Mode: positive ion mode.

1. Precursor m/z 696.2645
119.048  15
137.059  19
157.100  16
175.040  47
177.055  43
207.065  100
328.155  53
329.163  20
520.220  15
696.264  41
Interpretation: Likely formula C36H41NO13 ([M+H]+, ion C36H42NO13+). This scan alone may not settle the call. Retention time: 4.0 min.
Peak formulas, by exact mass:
- 177.055 C10H9O3+
- 207.065 C11H11O4+
- 328.155 C19H22NO4+
- 329.163 C19H23NO4+•
- 696.264 precursor

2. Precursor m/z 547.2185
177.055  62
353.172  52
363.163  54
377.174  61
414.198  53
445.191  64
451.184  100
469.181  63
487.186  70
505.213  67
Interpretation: Composition C28H35O11+; not identified further. This scan alone may not settle the call. Retention time: 4.0 min.

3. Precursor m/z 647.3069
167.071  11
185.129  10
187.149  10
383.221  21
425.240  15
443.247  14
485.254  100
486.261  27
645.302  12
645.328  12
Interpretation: Ion formula probably C34H47O12+. Retention time: 4.0 min.
Peak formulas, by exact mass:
- 167.071 C9H11O3+
- 383.221 C24H31O4+
- 485.254 C28H37O7+
- 486.261 C28H38O7+•

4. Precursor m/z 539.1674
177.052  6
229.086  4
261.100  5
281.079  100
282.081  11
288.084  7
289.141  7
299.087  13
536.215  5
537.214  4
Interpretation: Composition C30H28NaO8+; not identified further. This scan alone may not settle the call. Retention time: 4.1 min.
Peak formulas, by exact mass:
- 177.052 C8H10NaO3+
- 229.086 C14H13O3+
- 281.079 C15H14NaO4+

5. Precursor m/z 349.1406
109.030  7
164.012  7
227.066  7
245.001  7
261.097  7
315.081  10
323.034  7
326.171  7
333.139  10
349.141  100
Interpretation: Ion formula probably C20H22NaO4+. This ion alone may not settle the call. Retention time: 4.1 min.

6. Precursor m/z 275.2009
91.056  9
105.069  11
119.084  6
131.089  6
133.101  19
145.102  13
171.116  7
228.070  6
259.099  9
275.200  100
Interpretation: Composition C18H27O2+; not identified further. Retention time: 4.1 min.

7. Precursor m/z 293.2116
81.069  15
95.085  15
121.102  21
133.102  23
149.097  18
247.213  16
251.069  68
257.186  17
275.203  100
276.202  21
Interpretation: Composition C18H29O3+; not identified further. Retention time: 4.1 min.

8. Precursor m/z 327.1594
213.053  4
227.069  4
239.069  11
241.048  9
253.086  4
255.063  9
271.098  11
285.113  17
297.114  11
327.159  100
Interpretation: Composition C20H23O4+; not identified further. This scan alone may not settle the call. Retention time: 4.2 min.

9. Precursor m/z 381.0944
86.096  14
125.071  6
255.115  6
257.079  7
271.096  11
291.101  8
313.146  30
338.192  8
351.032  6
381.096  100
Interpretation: Low-mass fragments fit 125.071 C6H9N2O+. Retention time: 4.3 min.

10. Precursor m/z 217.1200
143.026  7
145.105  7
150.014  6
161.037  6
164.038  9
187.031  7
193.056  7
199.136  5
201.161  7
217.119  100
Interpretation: Composition C12H18NaO2+; not identified further. This ion alone may not settle the call. Retention time: 4.3 min.

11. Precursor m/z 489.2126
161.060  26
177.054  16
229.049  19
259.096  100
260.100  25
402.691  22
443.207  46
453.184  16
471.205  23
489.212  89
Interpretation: Likely formula C26H32O9 ([M+H]+, ion C26H33O9+). Retention time: 4.3 min.
Chance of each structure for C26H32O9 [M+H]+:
- isolimonoic acid, CC1(C)OCC2(C(O)CC(=O)O)C1CC(=O)C1(C)C2CCC2(C)C(c3ccoc3)OC(=O)C3OC321 10%
- Limonoate A-ring-lactone, CC1(C)OC2CC(=O)OCC23C1CC(=O)C1(C)C3CCC(C)(C(O)c2ccoc2)C12OC2C(=O)O 7%
- Ichangin, CC(C)(O)C1CC(=O)C2(C)C(CCC3(C)C(c4ccoc4)OC(=O)C4OC432)C12COC(=O)CC2O 5%
- CC1(C)OC(=O)CC(O)C2(C)C1CC(=O)C1(C)C2C(O)CC2(C)C(c3ccoc3)OC(=O)C3OC321 5%
- something else 73%
Peak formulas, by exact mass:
- 161.060 C10H9O2+
- 177.054 C10H9O3+
- 229.049 C13H9O4+
- 259.096 C15H15O4+
- 443.207 C25H31O7+

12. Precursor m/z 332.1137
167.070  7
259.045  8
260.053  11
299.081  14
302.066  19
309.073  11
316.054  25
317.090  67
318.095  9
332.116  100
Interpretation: Low-mass fragments fit 167.070 C9H11O3+. Retention time: 4.3 min.

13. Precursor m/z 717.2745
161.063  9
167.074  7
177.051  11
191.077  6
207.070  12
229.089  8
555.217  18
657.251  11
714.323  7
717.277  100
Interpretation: Ion formula probably C34H46NaO15+. This scan alone may not settle the call. Retention time: 4.3 min.

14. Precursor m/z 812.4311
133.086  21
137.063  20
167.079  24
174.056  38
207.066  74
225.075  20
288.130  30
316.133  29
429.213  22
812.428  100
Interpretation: Low-mass fragments fit 133.086 C6H13O3+. Often a marker: 133.086 (polyethylene glycol unit); isomers are possible. Retention time: 4.3 min.

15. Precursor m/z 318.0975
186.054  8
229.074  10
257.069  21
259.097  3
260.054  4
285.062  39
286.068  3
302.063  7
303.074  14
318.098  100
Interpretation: Likely formula C16H15NO6 ([M+H]+, ion C16H16NO6+). Likely class: Quinolines and derivatives. Retention time: 4.4 min.
Peak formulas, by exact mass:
- 186.054 C11H8NO2+
- 229.074 C13H11NO3+•
- 257.069 C14H11NO4+•
- 259.097 C15H15O4+
- 303.074 C15H13NO6+•
- 318.098 precursor

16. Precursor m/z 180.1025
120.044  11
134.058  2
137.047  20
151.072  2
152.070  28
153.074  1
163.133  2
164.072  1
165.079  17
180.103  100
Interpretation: [M+H]+ of C10H13NO2; best candidate, uncertain: ethyl 4-(methylamino)benzoate, CCOC(=O)c1ccc(NC)cc1. Likely class: Benzene and substituted derivatives. Retention time: 4.4 min.
Chance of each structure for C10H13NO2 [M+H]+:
- ethyl 4-(methylamino)benzoate, CCOC(=O)c1ccc(NC)cc1 52%
- something else 48%
Peak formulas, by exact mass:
- 120.044 C7H6NO+
- 137.047 C7H7NO2+•
- 152.070 C8H10NO2+
- 165.079 C9H11NO2+•
- 180.103 precursor

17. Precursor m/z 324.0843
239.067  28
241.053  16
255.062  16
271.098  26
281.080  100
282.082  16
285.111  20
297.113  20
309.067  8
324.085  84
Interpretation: Ion formula probably C16H15NNaO5+. This scan alone may not settle the call. Retention time: 4.4 min.

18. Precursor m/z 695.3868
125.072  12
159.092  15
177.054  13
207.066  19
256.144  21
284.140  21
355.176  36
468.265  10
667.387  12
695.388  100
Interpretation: Low-mass fragments fit 159.092 C10H11N2+. Often a marker: 159.092 (tryptophan immonium); isomers are possible. Retention time: 4.4 min.

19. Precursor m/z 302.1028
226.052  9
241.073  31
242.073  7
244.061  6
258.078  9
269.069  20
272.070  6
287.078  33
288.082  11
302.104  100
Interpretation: Composition C16H16NO5+; not identified further. Retention time: 4.4 min.

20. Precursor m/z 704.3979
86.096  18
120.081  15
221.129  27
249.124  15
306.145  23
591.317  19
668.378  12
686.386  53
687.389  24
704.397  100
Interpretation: Likely formula C34H53N7O9 ([M+H]+, ion C34H54N7O9+). Likely class: Carboxylic acids and derivatives. Retention time: 4.4 min.
Peak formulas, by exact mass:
- 86.096 C5H12N+
- 120.081 C8H10N+
- 221.129 C12H17N2O2+
- 249.124 C13H17N2O3+
- 306.145 C15H20N3O4+
- 668.378 C34H50N7O7+
- 686.386 C34H52N7O8+
- 704.397 precursor

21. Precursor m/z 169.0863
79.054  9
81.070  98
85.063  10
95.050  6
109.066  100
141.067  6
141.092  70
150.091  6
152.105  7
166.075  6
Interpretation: Composition C9H13O3+; not identified further. This scan alone may not settle the call. Retention time: 4.4 min.
Peak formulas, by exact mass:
- 79.054 C6H7+
- 81.070 C6H9+
- 95.050 C6H7O+
- 109.066 C7H9O+
- 141.092 C8H13O2+

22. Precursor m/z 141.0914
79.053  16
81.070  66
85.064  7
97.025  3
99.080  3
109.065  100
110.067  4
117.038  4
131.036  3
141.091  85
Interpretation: Likely formula C8H12O2 ([M+H]+, ion C8H13O2+). This scan alone may not settle the call. Retention time: 4.5 min.
Chance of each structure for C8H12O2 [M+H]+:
- 2-methoxy-3,4-dimethylcyclopent-2-en-1-one, COC1=C(C)C(C)CC1=O 7%
- methyl 3-methylcyclopentene-1-carboxylate, COC(=O)C1=CC(C)CC1 5%
- methyl (2E,5E)-hepta-2,5-dienoate, CC=CCC=CC(=O)OC 5%
- 6-methoxyhepta-2,4,6-trien-3-ol, C=C(C=CC(O)=CC)OC 4%
- something else 79%
Peak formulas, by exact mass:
- 79.053 C6H7+
- 81.070 C6H9+
- 109.065 C7H9O+
- 141.091 precursor

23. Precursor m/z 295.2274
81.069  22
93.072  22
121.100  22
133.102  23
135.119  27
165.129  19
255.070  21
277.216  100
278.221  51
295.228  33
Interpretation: Composition C18H31O3+; not identified further. Much of the strong signal is not assigned to this ion. Retention time: 4.5 min.

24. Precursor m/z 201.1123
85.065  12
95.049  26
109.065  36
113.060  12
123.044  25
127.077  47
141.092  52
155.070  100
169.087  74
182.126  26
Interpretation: Likely formula C10H16O4 ([M+H]+, ion C10H17O4+). Retention time: 4.5 min.
Peak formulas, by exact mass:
- 85.065 C5H9O+
- 95.049 C6H7O+
- 109.065 C7H9O+
- 113.060 C6H9O2+
- 123.044 C7H7O2+
- 155.070 C8H11O3+
- 169.087 C9H13O3+

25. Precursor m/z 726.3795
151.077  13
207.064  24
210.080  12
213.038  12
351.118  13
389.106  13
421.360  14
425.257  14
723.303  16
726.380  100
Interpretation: Ion formula probably C34H53N7NaO9+. This scan alone may not settle the call. Retention time: 4.5 min.
Peak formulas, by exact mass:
- 207.064 C10H8N4Na+
- 425.257 C27H34N2NaO+
- 726.380 precursor

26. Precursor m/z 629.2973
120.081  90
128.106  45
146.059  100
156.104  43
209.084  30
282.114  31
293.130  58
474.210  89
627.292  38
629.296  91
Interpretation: Low-mass fragments fit 120.081 C8H10N+. Often a marker: 120.081 (phenylalanine immonium); isomers are possible. Retention time: 4.5 min.

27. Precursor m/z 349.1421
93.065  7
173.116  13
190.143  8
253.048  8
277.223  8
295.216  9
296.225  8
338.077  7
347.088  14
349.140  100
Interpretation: Ion formula probably C20H22NaO4+. This ion alone may not settle the call. Retention time: 4.5 min.

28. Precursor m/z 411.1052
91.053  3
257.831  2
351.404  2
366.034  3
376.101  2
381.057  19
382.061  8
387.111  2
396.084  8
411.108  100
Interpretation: Likely formula C20H20O8 ([M+Na]+, ion C20H20NaO8+). Retention time: 4.6 min.

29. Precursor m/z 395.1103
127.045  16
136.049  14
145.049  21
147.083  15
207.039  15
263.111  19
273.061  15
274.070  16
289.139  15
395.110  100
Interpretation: Ion formula probably C20H20NaO7+. This scan alone may not settle the call. Much of the strong signal is not assigned to this ion. Retention time: 4.6 min.

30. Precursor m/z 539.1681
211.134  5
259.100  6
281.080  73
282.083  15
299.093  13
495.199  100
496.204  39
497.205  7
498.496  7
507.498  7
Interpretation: Composition C30H28NaO8+; not identified further. Much of the strong signal is not assigned to this ion. Retention time: 4.6 min.

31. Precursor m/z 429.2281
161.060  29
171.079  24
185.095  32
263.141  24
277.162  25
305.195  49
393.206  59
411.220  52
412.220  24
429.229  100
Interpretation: Composition C25H33O6+; not identified further. This scan alone may not settle the call. Retention time: 4.6 min.

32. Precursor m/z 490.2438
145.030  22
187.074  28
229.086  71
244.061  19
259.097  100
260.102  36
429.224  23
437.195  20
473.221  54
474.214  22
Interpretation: Ion formula probably C26H36NO8+. This scan alone may not settle the call. Retention time: 4.6 min.

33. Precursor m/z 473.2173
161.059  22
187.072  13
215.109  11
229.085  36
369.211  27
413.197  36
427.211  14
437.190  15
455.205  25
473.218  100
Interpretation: Ion formula probably C26H33O8+. Retention time: 4.7 min.

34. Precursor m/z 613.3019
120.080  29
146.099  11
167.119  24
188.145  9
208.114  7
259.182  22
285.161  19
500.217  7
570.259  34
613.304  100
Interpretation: Likely formula C35H40N4O6 ([M+H]+, ion C35H41N4O6+). Retention time: 4.7 min.
Peak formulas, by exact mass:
- 120.080 C8H10N+
- 167.119 C9H15N2O+
- 259.182 C16H23N2O+
- 500.217 C29H30N3O5+
- 570.259 C33H36N3O6+
- 613.304 precursor

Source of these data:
Sample origin: Citrus sinensis
Mass spectrometer: maXis 4G
Preparation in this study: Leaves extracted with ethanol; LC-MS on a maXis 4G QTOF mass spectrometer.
Material: leaf
Extract: ethanol
Method: maXis 4G LC-MS
Title: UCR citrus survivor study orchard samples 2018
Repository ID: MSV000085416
